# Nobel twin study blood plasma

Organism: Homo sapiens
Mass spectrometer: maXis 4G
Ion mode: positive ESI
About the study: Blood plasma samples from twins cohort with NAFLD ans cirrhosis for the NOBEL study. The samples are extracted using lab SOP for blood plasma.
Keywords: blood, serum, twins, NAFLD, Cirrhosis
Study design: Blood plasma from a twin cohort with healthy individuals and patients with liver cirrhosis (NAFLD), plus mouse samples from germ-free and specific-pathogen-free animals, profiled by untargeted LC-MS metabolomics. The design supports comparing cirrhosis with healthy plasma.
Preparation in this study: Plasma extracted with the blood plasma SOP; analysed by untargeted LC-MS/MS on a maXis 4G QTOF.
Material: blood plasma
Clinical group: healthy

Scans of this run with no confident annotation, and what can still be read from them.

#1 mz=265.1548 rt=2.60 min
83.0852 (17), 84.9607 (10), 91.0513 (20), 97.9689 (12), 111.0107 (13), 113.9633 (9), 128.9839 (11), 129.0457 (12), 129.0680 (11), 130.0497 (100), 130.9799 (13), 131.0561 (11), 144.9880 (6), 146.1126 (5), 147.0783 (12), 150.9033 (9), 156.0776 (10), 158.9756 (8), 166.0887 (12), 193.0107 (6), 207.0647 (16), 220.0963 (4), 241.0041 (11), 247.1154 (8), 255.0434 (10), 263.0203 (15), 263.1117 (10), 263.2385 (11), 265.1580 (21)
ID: Ion formula probably C14H21N2O3+.

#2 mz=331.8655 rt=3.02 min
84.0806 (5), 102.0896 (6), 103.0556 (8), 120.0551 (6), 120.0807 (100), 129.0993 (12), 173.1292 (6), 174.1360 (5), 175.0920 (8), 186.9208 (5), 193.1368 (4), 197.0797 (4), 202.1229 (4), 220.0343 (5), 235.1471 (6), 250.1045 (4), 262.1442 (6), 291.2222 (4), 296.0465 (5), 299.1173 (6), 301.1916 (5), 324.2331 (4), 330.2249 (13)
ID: By mass alone: 120.0807 C8H10N+, 84.0806 C5H10N+. Often a marker: 120.0807 (phenylalanine immonium); isomers are possible.

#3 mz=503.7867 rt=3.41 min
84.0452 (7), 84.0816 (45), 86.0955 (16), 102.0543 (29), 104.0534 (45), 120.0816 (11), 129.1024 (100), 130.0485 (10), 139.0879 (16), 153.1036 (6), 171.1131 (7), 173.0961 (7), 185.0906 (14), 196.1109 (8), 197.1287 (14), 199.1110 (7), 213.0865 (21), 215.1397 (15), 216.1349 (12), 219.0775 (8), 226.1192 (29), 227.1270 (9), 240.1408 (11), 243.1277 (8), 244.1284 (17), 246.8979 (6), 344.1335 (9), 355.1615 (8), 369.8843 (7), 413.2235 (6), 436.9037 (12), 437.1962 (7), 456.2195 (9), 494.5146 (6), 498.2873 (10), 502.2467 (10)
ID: By mass alone: 171.1131 C8H15N2O2+, 129.1024 C6H13N2O+.

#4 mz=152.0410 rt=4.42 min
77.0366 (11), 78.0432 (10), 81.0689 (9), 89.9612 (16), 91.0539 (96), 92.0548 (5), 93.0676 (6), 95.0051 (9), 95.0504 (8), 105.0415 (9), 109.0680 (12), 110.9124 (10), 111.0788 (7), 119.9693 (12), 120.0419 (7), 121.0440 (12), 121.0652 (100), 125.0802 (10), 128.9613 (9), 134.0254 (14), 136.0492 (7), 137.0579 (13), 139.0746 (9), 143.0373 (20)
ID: By mass alone: 91.0539 C7H7+. Often a marker: 91.0539 (benzyl or tropylium); isomers are possible.

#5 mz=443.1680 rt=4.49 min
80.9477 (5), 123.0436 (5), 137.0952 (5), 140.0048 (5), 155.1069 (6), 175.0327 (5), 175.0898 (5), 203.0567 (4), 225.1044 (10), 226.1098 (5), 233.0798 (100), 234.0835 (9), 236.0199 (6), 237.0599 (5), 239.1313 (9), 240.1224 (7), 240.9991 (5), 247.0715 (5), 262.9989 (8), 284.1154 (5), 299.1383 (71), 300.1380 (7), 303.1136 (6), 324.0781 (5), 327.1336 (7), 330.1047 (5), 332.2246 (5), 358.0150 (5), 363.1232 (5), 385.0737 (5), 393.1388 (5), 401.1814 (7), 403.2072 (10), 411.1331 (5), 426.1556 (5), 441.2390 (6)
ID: Ion formula C22H28NaO8+; adduct and structure open. This ion alone may not settle the call.

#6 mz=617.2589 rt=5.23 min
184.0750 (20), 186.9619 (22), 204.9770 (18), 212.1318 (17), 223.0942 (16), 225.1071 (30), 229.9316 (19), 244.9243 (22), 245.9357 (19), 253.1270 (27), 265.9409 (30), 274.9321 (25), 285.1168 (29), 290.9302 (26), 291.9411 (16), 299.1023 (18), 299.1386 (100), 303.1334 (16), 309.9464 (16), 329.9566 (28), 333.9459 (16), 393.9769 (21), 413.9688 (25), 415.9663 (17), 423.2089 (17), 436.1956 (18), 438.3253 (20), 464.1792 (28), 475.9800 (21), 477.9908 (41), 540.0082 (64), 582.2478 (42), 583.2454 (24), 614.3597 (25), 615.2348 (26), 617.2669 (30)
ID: Ion formula probably C33H37N4O8+. A better scan would help confirm this. Much of the strong signal is not assigned to this ion.

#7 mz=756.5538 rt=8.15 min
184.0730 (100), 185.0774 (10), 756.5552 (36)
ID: Likely the lipid PC 34:3 (C42H78NO8P, [M+H]+). A better scan would help confirm this. (p = 0.77)

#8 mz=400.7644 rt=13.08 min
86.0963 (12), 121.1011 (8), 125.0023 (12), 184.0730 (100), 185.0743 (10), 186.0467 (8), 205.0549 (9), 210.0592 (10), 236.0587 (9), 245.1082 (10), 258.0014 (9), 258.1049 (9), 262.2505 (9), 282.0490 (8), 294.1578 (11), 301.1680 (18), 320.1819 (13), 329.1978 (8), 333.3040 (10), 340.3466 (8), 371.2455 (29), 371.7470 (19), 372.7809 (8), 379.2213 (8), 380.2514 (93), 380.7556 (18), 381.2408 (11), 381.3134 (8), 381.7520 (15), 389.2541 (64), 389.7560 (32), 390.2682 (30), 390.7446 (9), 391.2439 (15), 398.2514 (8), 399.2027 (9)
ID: By mass alone: 121.1011 C9H13+, 86.0963 C5H12N+.
